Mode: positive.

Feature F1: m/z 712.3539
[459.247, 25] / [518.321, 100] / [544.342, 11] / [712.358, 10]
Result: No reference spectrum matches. Ranked ion formulas (unconfirmed): C35H54NO14+ (90% of fragment height). Elutes at 103 s.

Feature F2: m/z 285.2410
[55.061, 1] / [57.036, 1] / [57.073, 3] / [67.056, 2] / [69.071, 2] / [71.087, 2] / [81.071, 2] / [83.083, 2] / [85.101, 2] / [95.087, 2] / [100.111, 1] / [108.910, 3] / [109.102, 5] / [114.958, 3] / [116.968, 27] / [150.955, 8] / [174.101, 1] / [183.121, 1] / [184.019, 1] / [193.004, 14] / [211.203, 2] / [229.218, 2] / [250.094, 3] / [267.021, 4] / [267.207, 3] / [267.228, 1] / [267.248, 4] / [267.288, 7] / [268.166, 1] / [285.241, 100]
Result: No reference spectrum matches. No formula scored well. Low-mass fragments fit 85.101 C6H13+, 81.071 C6H9+, 69.071 C5H9+. Elutes at 109 s.

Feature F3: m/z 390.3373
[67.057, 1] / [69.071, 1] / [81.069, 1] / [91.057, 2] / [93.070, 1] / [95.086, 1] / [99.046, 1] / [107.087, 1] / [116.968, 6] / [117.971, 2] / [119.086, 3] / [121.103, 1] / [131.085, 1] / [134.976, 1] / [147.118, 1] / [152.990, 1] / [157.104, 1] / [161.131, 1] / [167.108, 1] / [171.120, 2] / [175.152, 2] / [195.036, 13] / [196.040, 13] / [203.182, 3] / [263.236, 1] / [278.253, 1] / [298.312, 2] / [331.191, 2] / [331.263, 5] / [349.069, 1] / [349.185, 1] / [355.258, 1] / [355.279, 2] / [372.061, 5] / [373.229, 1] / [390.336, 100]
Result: Best ion formula, uncertain: C25H44NO2+. Elutes at 122 s.

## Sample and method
Species: Homo sapiens
Sample: strain: HepG2; material: cultured liver cells; method: positive mode QTOF
Dataset: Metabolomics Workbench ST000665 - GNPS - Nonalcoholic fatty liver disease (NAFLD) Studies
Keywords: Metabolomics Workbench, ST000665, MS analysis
